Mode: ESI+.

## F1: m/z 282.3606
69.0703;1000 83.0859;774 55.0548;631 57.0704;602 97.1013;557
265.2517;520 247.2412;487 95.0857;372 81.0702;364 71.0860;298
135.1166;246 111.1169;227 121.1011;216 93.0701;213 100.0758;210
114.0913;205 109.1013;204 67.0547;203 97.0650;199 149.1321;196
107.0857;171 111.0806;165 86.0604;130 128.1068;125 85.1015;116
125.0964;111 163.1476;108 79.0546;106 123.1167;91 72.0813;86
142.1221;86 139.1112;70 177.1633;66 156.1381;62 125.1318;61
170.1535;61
Fragments with one fitting formula: 81.0702 C6H9+, 79.0546 C6H7+, 72.0813 C4H10N+, 71.0860 C5H11+, 69.0703 C5H9+, 67.0547 C5H7+, 57.0704 C4H9+, 55.0548 C4H7+. The spectrum may be mixed. RT = 6.6 min CE 40.

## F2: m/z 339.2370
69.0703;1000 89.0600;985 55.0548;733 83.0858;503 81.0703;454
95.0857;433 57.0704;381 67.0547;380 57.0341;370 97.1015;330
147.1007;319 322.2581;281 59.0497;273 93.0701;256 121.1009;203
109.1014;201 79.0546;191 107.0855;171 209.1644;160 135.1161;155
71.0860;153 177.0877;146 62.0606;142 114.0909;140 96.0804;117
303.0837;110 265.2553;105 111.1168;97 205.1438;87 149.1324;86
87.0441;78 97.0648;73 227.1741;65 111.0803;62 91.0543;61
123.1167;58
Ion C16H35O7+, likely [M+H]+ of C16H34O7; structure open. A better scan would help confirm this. The spectrum may be mixed. RT = 6.4 min CE 40.
Chance of each structure for C16H34O7 [M+H]+: CC(O)COC(C)COC(C)COC(C)COCCOCCO: 8%; CC(CO)OCC(C)OCC(C)OCC(C)OCCOCCO (in silico): 3%; something else: 89%
Fragment ions: 55.0548 = C4H7+; 57.0341 = C3H5O+; 57.0704 = C4H9+; 59.0497 = C3H7O+; 67.0547 = C5H7+; 69.0703 = C5H9+; 71.0860 = C5H11+; 79.0546 = C6H7+; 81.0703 = C6H9+; 83.0858 = C6H11+; 87.0441 = C4H7O2+; 89.0600 = C4H9O2+; 91.0543 = C7H7+; 93.0701 = C7H9+; 95.0857 = C7H11+; 97.0648 = C6H9O+; 97.1015 = C7H13+; 107.0855 = C8H11+; 109.1014 = C8H13+; 111.0803 = C7H11O+; 111.1168 = C8H15+; 121.1009 = C9H13+; 123.1167 = C9H15+; 135.1161 = C10H15+; 147.1007 = C7H15O3+; 149.1324 = C11H17+; 205.1438 = C10H21O4+

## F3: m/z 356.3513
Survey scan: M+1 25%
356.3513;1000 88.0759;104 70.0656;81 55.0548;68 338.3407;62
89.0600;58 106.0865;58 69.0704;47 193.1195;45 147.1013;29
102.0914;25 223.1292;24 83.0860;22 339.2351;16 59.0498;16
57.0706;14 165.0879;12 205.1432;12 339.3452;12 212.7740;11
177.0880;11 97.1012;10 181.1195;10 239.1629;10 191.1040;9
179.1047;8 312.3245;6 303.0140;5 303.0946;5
[M+H]+ of C22H45NO2; a weak lead is n-oleyldiethanolamine, CCCCCCCCC=CCCCCCCCCN(CCO)CCO or something close to it. RT = 6.2 min CE 40.
Chance of each structure for C22H45NO2 [M+H]+: n-oleyldiethanolamine, CCCCCCCCC=CCCCCCCCCN(CCO)CCO: 69%; something else: 31%
Fragment ions: 55.0548 = C4H7+; 57.0706 = C4H9+; 59.0498 = C3H7O+; 69.0704 = C5H9+; 70.0656 = C4H8N+; 83.0860 = C6H11+; 88.0759 = C4H10NO+; 97.1012 = C7H13+; 102.0914 = C5H12NO+; 106.0865 = C4H12NO2+; 356.3513 = C22H46NO2+ (precursor)

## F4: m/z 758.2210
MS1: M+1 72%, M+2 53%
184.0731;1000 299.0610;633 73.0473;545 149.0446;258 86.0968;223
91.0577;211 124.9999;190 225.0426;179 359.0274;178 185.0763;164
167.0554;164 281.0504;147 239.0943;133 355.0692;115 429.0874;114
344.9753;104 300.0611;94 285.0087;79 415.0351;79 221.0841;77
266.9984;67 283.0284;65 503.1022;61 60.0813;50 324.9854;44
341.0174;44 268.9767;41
Fragments with one fitting formula: 149.0446 C5H9O5+, 86.0968 C5H12N+. RT = 6.6 min CE 40.

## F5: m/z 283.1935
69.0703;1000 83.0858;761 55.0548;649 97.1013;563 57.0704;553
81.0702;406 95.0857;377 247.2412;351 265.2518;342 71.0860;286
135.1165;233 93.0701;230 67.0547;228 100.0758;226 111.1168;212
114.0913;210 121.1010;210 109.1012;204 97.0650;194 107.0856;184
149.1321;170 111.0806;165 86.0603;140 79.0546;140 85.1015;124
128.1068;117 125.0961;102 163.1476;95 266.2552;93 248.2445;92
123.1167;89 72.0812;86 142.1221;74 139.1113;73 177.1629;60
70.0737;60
Fragments with one fitting formula: 163.1476 C12H19+, 149.1321 C11H17+, 135.1165 C10H15+, 123.1167 C9H15+, 121.1010 C9H13+, 111.1168 C8H15+, 109.1012 C8H13+, 107.0856 C8H11+, 97.1013 C7H13+, 95.0857 C7H11+, 93.0701 C7H9+, 85.1015 C6H13+, 83.0858 C6H11+, 81.0702 C6H9+, 79.0546 C6H7+, 72.0812 C4H10N+, 71.0860 C5H11+, 69.0703 C5H9+, 67.0547 C5H7+, 57.0704 C4H9+, 55.0548 C4H7+. The spectrum may be mixed. RT = 6.6 min CE 40.

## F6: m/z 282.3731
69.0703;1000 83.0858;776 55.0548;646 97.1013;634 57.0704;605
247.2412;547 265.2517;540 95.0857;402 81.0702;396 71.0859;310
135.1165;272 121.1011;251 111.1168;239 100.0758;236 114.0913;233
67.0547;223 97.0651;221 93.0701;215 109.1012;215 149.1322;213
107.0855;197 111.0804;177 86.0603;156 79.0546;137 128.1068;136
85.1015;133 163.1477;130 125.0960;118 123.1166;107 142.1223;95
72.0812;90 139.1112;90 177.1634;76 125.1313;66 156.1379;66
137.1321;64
Fragments with one fitting formula: 81.0702 C6H9+, 79.0546 C6H7+, 72.0812 C4H10N+, 71.0859 C5H11+, 69.0703 C5H9+, 67.0547 C5H7+, 57.0704 C4H9+, 55.0548 C4H7+. The spectrum may be mixed. RT = 6.6 min CE 40.

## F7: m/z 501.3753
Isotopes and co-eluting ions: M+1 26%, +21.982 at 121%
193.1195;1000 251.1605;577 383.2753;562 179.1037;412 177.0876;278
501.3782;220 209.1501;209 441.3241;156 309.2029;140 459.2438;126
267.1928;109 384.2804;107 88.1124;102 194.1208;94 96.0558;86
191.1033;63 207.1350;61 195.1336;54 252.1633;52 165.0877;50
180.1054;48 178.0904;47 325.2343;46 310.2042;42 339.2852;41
Fragments with one fitting formula: 96.0558 C4H6N3+, 88.1124 C5H14N+. RT = 6.5 min CE 40.

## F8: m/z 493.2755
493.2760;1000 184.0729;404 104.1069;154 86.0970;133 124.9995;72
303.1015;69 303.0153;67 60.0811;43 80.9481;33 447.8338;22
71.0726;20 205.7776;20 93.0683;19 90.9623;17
Fragments with one fitting formula: 104.1069 C5H14NO+, 86.0970 C5H12N+, 60.0811 C3H10N+. RT = 6.6 min CE 40.

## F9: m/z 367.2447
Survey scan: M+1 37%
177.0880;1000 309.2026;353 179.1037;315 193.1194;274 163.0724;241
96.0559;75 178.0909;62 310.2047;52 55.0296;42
Fragments with one fitting formula: 96.0559 C4H6N3+. Ranked ion formulas (unconfirmed): C17H31N6O3+ 0.29. RT = 6.5 min CE 40.

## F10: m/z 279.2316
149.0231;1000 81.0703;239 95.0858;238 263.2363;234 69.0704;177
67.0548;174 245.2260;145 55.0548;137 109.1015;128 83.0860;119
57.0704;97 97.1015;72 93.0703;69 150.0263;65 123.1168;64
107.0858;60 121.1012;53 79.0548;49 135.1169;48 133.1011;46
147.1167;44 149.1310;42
Composition C18H31O2+; not identified further. The spectrum may be mixed. RT = 6.3 min CE 40.

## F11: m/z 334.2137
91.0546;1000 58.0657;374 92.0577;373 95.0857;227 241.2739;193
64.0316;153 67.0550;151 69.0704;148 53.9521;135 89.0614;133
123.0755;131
Fragments with one fitting formula: 95.0857 C7H11+, 91.0546 C7H7+, 69.0704 C5H9+, 58.0657 C3H8N+. RT = 6.3 min CE 40.

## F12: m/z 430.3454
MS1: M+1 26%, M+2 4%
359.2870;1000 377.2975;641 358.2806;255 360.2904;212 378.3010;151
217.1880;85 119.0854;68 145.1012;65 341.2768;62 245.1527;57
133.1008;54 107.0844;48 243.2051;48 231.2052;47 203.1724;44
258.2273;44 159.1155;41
Fragments with one fitting formula: 145.1012 C11H13+, 133.1008 C10H13+, 119.0854 C9H11+. RT = 6.2 min CE 40.

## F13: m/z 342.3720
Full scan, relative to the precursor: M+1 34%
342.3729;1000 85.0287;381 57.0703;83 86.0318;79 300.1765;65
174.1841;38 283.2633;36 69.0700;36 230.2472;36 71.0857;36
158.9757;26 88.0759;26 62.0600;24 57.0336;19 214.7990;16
Fragments with one fitting formula: 88.0759 C4H10NO+, 85.0287 C4H5O2+, 71.0857 C5H11+, 69.0700 C5H9+, 62.0600 C2H8NO+, 57.0703 C4H9+, 57.0336 C3H5O+. RT = 6.2 min CE 40.

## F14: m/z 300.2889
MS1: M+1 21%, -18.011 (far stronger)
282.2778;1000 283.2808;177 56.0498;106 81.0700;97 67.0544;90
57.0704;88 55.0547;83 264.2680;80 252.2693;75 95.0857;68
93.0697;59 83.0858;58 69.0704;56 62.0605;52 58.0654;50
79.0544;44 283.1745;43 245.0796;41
Composition C18H38NO2+; not identified further. RT = 6.2 min CE 40.

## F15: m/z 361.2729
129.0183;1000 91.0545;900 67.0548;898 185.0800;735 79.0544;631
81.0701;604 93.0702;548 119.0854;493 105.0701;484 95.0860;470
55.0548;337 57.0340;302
Ion formula probably C23H37O3+. This spectrum alone may not be enough to confirm it. The spectrum may be mixed. RT = 6.3 min CE 40.
Fragment ions: 55.0548 = C4H7+; 57.0340 = C3H5O+; 67.0548 = C5H7+; 79.0544 = C6H7+; 81.0701 = C6H9+; 91.0545 = C7H7+; 93.0702 = C7H9+; 95.0860 = C7H11+; 105.0701 = C8H9+; 119.0854 = C9H11+

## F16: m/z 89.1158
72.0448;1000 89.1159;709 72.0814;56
No confident match or formula. RT = 6.4 min CE 40.

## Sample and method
Organism or sample type: Homo sapiens
MS platform: Thermo Q Exactive HF-X Orbitrap
Material: gastric cancer cells
Method: positive ion mode
Genotype: ESRP1 knockdown (shRNA)
Strain: SNU-668 Erastin-resistant
This injection: chromatography: Reversed phase; ACQUITY UPLC HSS T3 (100 x 2.1 mm, 1.8 µm); sample source: siESRP1_1
Study: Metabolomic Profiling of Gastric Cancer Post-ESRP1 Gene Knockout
